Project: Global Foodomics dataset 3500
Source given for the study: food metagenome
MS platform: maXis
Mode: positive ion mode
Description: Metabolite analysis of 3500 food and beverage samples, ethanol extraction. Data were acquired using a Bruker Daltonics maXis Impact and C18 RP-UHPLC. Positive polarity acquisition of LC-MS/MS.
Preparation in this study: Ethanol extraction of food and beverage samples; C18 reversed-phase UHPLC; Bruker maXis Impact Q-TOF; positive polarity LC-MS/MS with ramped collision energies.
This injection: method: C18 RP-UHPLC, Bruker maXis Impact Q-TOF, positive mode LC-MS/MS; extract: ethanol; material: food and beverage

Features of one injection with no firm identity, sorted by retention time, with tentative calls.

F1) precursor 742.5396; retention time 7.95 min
308.2957 : 100 (C20H38NO+)
306.2798 : 80 (C20H36NO+)
599.5045 : 63 (C39H67O4+ loss of C2H10NO4P)
600.5116 : 24 (C35H71NO4P+ loss of C6H6O4)
309.2970 : 20
307.2816 : 19
184.0723 : 10 (C5H15NO4P+)
337.2724 : 10 (C21H37O3+)
339.2883 : 8 (C21H39O3+)
601.5106 : 6
434.2406 : 5
313.2697 : 5
310.3028 : 5
263.2324 : 4
433.2280 : 4
338.2732 : 3
340.2936 : 3
304.2621 : 3
123.1180 : 3
740.5197 : 2
305.2671 : 2
603.5383 : 2
Ion formula probably C41H77NO8P+. Class: Glycerophospholipids.
Candidates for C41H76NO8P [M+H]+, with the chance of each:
LNAPE 18:1/N-18:2, CCCCCC=CCC=CCCCCCCCC(=O)NCCOP(=O)(O)OCC(O)COC(=O)CCCCCCCC=CCCCCCCCC 30%
none of these 70%

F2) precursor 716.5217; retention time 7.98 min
306.2796 : 100 (C20H36NO+)
307.2829 : 17
282.2802 : 11 (C18H36NO+)
573.4848 : 7 (C37H65O4+ loss of C2H10NO4P)
184.0757 : 3
313.2761 : 3
283.2850 : 3
577.5191 : 2
574.4825 : 2
Likely formula C39H74NO8P ([M+H]+, ion C39H75NO8P+). Class: Glycerophospholipids.
Candidates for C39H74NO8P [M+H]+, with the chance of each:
LNAPE 16:0/N-18:2, CCCCCC=CCC=CCCCCCCCC(=O)NCCOP(=O)(O)OCC(O)COC(=O)CCCCCCCCCCCCCCC 30%
CCCCCC=CCC=CCCCCCCCC(=O)NCCOP(=O)(O)OCC(COCCCCCCCCCCCCCC)OC(C)=O 8%
CCCCCC=CCC=CCCCCCCCC(=O)NCCOP(=O)(O)OCC(COCCCCCCCCCCC(C)C)OC(=O)CC 4%
none of these 58%

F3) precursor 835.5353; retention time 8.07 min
575.5039 : 100 (C37H67O4+)
576.5090 : 50
184.0730 : 14 (C9H12O4+•)
577.5139 : 11
239.2395 : 9
313.2752 : 7
575.3861 : 5
133.0848 : 5
95.0831 : 4
123.1142 : 4
291.2319 : 4
177.1091 : 3
137.1319 : 3
780.5512 : 3
Tentatively the lipid PI 34:2 (C43H79O13P, [M+H]+).

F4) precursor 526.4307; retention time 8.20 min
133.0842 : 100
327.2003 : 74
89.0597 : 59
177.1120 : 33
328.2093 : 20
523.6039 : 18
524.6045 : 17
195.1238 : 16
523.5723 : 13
The ion is C27H60NO8+. A better scan would help confirm this.

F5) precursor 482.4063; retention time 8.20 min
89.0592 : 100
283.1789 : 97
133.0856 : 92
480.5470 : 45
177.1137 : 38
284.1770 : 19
The ion is C25H56NO7+. A better scan would help confirm this.

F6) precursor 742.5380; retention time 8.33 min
308.2951 : 100 (C20H38NO+)
306.2794 : 76 (C20H36NO+)
599.5060 : 36 (C39H67O4+ loss of C2H10NO4P)
309.2986 : 23
307.2825 : 17
600.5060 : 14
184.0736 : 13 (C5H15NO4P+)
337.2731 : 11 (C21H37O3+)
339.2877 : 5 (C21H39O3+)
601.5150 : 5
310.3040 : 3
433.2256 : 3
304.2671 : 3
603.5355 : 2
338.2762 : 2
Ion formula probably C41H77NO8P+. Class: Glycerophospholipids.
Candidates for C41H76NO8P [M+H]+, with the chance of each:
LNAPE 18:1/N-18:2, CCCCCC=CCC=CCCCCCCCC(=O)NCCOP(=O)(O)OCC(O)COC(=O)CCCCCCCC=CCCCCCCCC 30%
none of these 70%

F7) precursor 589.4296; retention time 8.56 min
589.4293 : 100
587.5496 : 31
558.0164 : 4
Ion formula probably C30H62NaO9+. Another ion of the same compound would help confirm this.

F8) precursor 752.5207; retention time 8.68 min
184.0728 : 100 (C5H15NO4P+)
146.9811 : 37
752.5207 : 36 (C42H75NO8P+ (precursor))
569.4538 : 33
693.4453 : 26
547.4690 : 18
570.4576 : 11
694.4538 : 7
548.4805 : 6
337.2720 : 3
599.5078 : 3
124.9999 : 3
502.3342 : 3
695.4484 : 3
123.1187 : 2
696.4700 : 2
306.2816 : 2
Ion formula probably C42H75NO8P+.

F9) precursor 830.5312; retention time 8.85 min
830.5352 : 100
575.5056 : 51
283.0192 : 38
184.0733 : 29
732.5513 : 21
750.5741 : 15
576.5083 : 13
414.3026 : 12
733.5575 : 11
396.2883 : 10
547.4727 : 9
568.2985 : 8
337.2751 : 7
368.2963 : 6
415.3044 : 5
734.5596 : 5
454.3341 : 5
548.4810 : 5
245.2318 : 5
Precursor loses SO3 to 750.5741, H3PO4 to 732.5513. No confident formula. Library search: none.

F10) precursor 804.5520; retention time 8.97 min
804.5521 : 100 (C44H80NNaO8P+ (precursor))
146.9817 : 84 (C2H5NaO4P+)
621.4861 : 75
745.4789 : 62 (C41H71NaO8P+ loss of C3H9N)
622.4892 : 32
746.4814 : 29
599.5038 : 28 (C39H67O4+)
600.5081 : 12
747.4875 : 9
623.4933 : 8
86.0964 : 7 (C5H12N+)
465.2383 : 6
164.9923 : 5 (C2H7NaO5P+)
502.3317 : 4
263.2363 : 4 (C18H31O+)
601.5135 : 4
184.0744 : 3
147.9855 : 3
524.3107 : 2
503.3352 : 2
Tentatively the lipid PC 36:4 (C44H80NO8P, [M+Na]+).

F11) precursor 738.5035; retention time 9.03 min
306.2801 : 100 (C20H36NO+)
308.2936 : 88
599.5031 : 44
164.0091 : 42 (C2H8NNaO4P+)
738.5070 : 37 (C39H74NNaO8P+ (precursor))
601.5160 : 31 (C37H70NaO4+ loss of C2H4NO4P)
597.4868 : 28
575.5023 : 20
184.0745 : 19
695.4650 : 16 (C37H69NaO8P+ loss of C2H5N)
307.2781 : 15
600.5073 : 15
120.9668 : 13
598.4879 : 11
309.2954 : 11
576.5118 : 10
337.2741 : 8 (C21H37O3+)
263.2347 : 8 (C16H32NaO+)
696.4713 : 8
433.2306 : 7 (C19H39NaO7P+)
439.2266 : 6
602.5264 : 6 (C35H73NO4P+ loss of C4HNaO4)
339.2873 : 4 (C19H40NaO3+)
109.1015 : 4 (C8H13+)
736.5983 : 3
577.5125 : 3
615.4835 : 3
175.1459 : 3
Ion formula probably C39H74NNaO8P+. Class: Glycerophospholipids.

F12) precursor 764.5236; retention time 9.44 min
184.0728 : 100
764.5231 : 24 (C41H76NNaO8P+ (precursor))
164.0069 : 22
457.2362 : 18 (C23H38O7P+)
623.4997 : 18 (C39H68NaO4+ loss of C2H8NO4P)
185.0759 : 16
761.6061 : 15
601.5215 : 14 (C39H69O4+ loss of C2H7NNaO4P)
459.2511 : 13 (C23H40O7P+)
721.4771 : 12 (C39H71NaO8P+ loss of C2H5N)
120.9661 : 12
186.0768 : 11
624.5020 : 8
602.5294 : 7
762.6068 : 6
597.4876 : 5
460.2439 : 5
439.2200 : 5
458.2406 : 4
722.4772 : 4
625.5110 : 4
761.4831 : 3
760.5828 : 3
Ion formula probably C41H76NNaO8P+. Class: Glycerophospholipids.

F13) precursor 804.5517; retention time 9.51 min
804.5507 : 100 (C44H80NNaO8P+ (precursor))
146.9817 : 96 (C2H5NaO4P+)
621.4846 : 77
745.4768 : 59 (C41H71NaO8P+ loss of C3H9N)
622.4872 : 33
746.4830 : 32 (C41H72NaO8P+•)
599.5032 : 30
600.5067 : 13
184.0723 : 11
623.4955 : 10
747.4872 : 9
86.0962 : 7 (C5H12N+)
465.2364 : 7 (C23H39NaO6P+)
164.9927 : 6 (C2H7NaO5P+)
263.2366 : 4 (C18H31O+)
601.5129 : 4
502.3275 : 3
466.2411 : 2
624.5015 : 2
147.9853 : 2
Tentatively the lipid PC 36:4 (C44H80NO8P, [M+Na]+).

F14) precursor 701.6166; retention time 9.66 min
384.3264 : 100 (C26H42NO+)
401.3519 : 48 (C26H45N2O+)
385.3307 : 32
665.6011 : 30
402.3558 : 16
666.6016 : 15
699.4817 : 10
698.4661 : 10
355.2985 : 9 (C25H39O+)
699.9676 : 4
698.9789 : 4
367.2965 : 4 (C21H39N2O3+)
667.6052 : 4
131.0849 : 3
386.3316 : 3
356.2993 : 2
105.0709 : 2
600.5028 : 2
187.1482 : 2
120.0795 : 2
Ion formula probably C44H81N2O4+. Class: Fatty Acyls.
Candidates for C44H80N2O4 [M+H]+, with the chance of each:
CCCCCCC(O)CCCCCCCCCCC(=O)NCc1cccc(CNC(=O)CCCCCCCCCCC(O)CCCCCC)c1 28%
CCCCCCC(O)CCCCCCCCCCC(=O)NCc1ccc(CNC(=O)CCCCCCCCCCC(O)CCCCCC)cc1 17%
CCCCCCCC(O)CCCCCCCCCC(=O)NCc1cccc(CNC(=O)CCCCCCCCCC(O)CCCCCCC)c1 3%
none of these 52%

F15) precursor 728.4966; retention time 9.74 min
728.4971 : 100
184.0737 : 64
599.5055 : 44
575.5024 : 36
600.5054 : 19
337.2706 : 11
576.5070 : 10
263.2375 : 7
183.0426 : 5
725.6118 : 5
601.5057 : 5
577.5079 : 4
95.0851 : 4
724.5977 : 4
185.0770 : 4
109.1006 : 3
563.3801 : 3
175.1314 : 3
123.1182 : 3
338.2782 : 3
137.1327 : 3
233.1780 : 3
Fragments with one fitting formula: 109.1006 C8H13+, 95.0851 C7H11+. No confident formula. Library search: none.
